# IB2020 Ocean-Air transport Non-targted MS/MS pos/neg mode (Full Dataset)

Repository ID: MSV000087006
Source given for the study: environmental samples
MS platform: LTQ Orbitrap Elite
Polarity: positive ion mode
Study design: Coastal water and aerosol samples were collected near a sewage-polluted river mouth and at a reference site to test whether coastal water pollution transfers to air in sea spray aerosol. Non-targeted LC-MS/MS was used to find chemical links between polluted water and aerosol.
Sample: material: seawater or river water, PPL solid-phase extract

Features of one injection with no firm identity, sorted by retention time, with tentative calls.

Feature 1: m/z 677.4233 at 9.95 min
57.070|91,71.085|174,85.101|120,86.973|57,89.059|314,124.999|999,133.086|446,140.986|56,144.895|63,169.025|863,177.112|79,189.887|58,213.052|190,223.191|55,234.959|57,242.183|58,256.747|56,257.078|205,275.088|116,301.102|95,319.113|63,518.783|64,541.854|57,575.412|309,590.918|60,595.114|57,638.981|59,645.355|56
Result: [M+H]+ of C31H65O13P; a weak lead is CCCCCCCCCCCCCOCCOCCOCCOCCOCCOCCOCCOCCOCCOP(=O)(O)O or something close to it.
Assigned peaks: 57.070 C4H9+ | 71.085 C5H11+ | 85.101 C6H13+ | 89.059 C4H9O2+ | 124.999 C2H6O4P+ | 169.025 C4H10O5P+ | 177.112 C8H17O4+ | 213.052 C6H14O6P+ | 257.078 C8H18O7P+ | 275.088 C8H20O8P+ | 301.102 C10H22O8P+ | 319.113 C10H24O9P+ | 575.412 C31H59O9+
Structure candidates for C31H65O13P [M+H]+, most likely first: CCCCCCCCCCCCCOCCOCCOCCOCCOCCOCCOCCOCCOCCOP(=O)(O)O, p=63% | something else, p=37%

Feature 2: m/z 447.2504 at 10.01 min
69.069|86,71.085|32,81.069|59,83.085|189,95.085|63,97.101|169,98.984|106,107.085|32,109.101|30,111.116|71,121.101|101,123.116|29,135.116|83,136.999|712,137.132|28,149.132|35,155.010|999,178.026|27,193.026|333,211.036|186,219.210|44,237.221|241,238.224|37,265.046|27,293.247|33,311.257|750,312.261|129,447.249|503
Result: Best ion formula, uncertain: C22H40O7P+. Class: Glycerophospholipids.
Assigned peaks: 69.069 C5H9+ | 81.069 C6H9+ | 83.085 C6H11+ | 95.085 C7H11+ | 97.101 C7H13+ | 98.984 H4O4P+ | 111.116 C8H15+ | 121.101 C9H13+ | 135.116 C10H15+ | 136.999 C3H6O4P+ | 155.010 C3H8O5P+ | 193.026 C6H10O5P+ | 211.036 C6H12O6P+ | 219.210 C16H27+ | 237.221 C16H29O+ | 311.257 C19H35O3+ | 447.249 precursor

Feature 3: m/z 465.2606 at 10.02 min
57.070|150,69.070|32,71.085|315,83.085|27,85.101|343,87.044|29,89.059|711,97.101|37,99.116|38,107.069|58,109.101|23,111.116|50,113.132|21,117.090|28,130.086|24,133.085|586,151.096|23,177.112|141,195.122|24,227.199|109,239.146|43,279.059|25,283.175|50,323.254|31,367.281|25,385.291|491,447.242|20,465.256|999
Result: Low-mass fragments fit 111.116 C8H15+, 107.069 C4H11O3+, 99.116 C7H15+, 97.101 C7H13+, 89.059 C4H9O2+, 85.101 C6H13+, 71.085 C5H11+, 57.070 C4H9+. No formula scored well. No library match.

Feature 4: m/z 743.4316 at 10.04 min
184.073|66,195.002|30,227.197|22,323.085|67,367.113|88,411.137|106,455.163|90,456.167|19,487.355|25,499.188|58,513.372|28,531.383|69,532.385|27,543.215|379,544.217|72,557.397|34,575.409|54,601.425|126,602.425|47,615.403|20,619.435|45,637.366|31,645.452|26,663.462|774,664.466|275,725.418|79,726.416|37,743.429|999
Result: Neutral losses: H2O to 725.418, HPO3 to 663.462. No formula scored well. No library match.

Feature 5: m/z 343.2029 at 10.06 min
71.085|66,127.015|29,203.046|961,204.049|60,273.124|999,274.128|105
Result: Likely formula C18H31O4P ([M+H]+, ion C18H32O4P+).
Assigned peaks: 71.085 C5H11+ | 203.046 C8H12O4P+ | 273.124 C13H22O4P+ loss of C5H10
Structure candidates for C18H31O4P [M+H]+, most likely first: CCC(C)(C)c1ccc(OP(=O)(OC)OC)c(C(C)(C)CC)c1 (in silico), p=20% | something else, p=80%

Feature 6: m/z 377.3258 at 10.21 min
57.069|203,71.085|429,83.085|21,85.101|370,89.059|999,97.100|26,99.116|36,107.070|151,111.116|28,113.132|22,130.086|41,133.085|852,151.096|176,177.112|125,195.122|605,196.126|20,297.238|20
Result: [M+H]+ of C21H44O5; a weak lead is 2-[2-[2-(2-tridecoxyethoxy)ethoxy]ethoxy]ethanol, CCCCCCCCCCCCCOCCOCCOCCOCCO or something close to it. Class: Organooxygen compounds.
Assigned peaks: 57.069 C4H9+ | 71.085 C5H11+ | 85.101 C6H13+ | 107.070 C4H11O3+ | 151.096 C6H15O4+ | 195.122 C8H19O5+
Structure candidates for C21H44O5 [M+H]+, most likely first: 2-[2-[2-(2-tridecoxyethoxy)ethoxy]ethoxy]ethanol, CCCCCCCCCCCCCOCCOCCOCCOCCO, p=58% | something else, p=42%

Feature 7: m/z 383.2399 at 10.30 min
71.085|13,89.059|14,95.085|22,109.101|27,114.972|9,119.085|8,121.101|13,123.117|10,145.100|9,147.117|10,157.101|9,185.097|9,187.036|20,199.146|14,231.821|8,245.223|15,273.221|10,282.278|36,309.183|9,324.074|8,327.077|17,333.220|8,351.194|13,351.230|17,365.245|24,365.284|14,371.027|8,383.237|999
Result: Low-mass fragments fit 157.101 C12H13+, 147.117 C11H15+, 145.100 C11H13+, 123.117 C9H15+, 121.101 C9H13+, 119.085 C9H11+, 109.101 C8H13+, 95.085 C7H11+, 89.059 C4H9O2+, 71.085 C5H11+. No formula scored well. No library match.

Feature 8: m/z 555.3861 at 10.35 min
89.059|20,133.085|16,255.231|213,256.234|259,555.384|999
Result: The ion is C29H56NaO8+. Another ion of the same compound would help confirm this.

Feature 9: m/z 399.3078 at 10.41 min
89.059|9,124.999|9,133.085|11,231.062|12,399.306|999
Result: The ion is C21H44NaO5+. Another ion of the same compound would help confirm this.

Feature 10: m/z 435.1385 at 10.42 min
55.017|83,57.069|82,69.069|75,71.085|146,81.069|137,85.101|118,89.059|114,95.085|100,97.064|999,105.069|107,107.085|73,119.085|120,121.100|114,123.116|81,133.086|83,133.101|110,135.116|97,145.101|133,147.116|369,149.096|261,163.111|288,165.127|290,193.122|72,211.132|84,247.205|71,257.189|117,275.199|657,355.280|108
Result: Low-mass fragments fit 165.127 C11H17O+, 163.111 C11H15O+, 149.096 C10H13O+, 147.116 C11H15+, 145.101 C11H13+, 135.116 C10H15+, 123.116 C9H15+, 121.100 C9H13+, 119.085 C9H11+, 107.085 C8H11+, 105.069 C8H9+, 97.064 C6H9O+, 95.085 C7H11+, 89.059 C4H9O2+, 85.101 C6H13+, 81.069 C6H9+, 71.085 C5H11+, 69.069 C5H9+, 57.069 C4H9+, 55.017 C3H3O+. No formula scored well. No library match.

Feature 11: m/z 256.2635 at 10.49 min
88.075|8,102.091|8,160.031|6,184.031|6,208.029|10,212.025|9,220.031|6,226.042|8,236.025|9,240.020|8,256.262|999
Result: Best ion formula, uncertain: C16H34NO+. This scan alone may not settle the call.

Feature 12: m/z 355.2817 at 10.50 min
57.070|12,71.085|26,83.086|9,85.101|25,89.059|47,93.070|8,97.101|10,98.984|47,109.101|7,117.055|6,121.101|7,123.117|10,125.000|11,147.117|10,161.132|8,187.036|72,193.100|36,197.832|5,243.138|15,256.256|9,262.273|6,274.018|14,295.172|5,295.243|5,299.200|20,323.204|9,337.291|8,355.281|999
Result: Best ion formula, uncertain: C19H40NaO4+. Another ion of the same compound would help confirm this.

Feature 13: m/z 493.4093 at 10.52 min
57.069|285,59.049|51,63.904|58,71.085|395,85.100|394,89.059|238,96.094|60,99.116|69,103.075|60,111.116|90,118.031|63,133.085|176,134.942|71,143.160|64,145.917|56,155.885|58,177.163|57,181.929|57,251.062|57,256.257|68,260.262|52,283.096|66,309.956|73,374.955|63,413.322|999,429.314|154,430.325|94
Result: Best ion formula, uncertain: C27H57O7+. Another ion of the same compound would help confirm this.
Assigned peaks: 57.069 C4H9+ | 59.049 C3H7O+ | 71.085 C5H11+ | 85.100 C6H13+ | 99.116 C7H15+ | 103.075 C5H11O2+ | 111.116 C8H15+ | 177.163 C13H21+

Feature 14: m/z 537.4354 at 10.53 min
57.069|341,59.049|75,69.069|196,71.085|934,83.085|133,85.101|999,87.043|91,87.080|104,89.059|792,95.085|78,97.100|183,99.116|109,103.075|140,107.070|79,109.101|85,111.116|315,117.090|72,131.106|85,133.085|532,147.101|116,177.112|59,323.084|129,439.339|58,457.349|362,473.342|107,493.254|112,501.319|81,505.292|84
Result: Likely formula C29H60O8 ([M+H]+, ion C29H61O8+).
Assigned peaks: 57.069 C4H9+ | 59.049 C3H7O+ | 69.069 C5H9+ | 71.085 C5H11+ | 83.085 C6H11+ | 85.101 C6H13+ | 87.043 C4H7O2+ | 87.080 C5H11O+ | 95.085 C7H11+ | 97.100 C7H13+ | 99.116 C7H15+ | 103.075 C5H11O2+ | 107.070 C4H11O3+ | 109.101 C8H13+ | 111.116 C8H15+ | 117.090 C6H13O2+ | 131.106 C7H15O2+ | 147.101 C7H15O3+ | 439.339 C26H47O5+ loss of C3H14O3 | 457.349 C26H49O6+ loss of C3H12O2
Structure candidates for C29H60O8 [M+H]+, most likely first: CCCCCCCCCCCCOCC(C)OCC(C)OCC(C)OCCOCCOCCOCCO, p=23% | CCCCCCCCCCCCCOCC(C)OCC(C)OCCOCCOCCOCCOCCO, p=9% | CCCCCCCCCCCCCCCOCCOCCOCCOCCOCCOCCOCCO, p=3% | something else, p=65%

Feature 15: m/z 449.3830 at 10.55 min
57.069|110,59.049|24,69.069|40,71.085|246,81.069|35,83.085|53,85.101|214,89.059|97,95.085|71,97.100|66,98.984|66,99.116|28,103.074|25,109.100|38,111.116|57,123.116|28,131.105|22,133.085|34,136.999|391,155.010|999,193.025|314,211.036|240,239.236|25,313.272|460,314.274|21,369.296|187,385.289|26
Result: Best ion formula, uncertain: C25H53O6+. This scan alone may not settle the call. Some main peaks are unassigned, so the spectrum may be mixed.
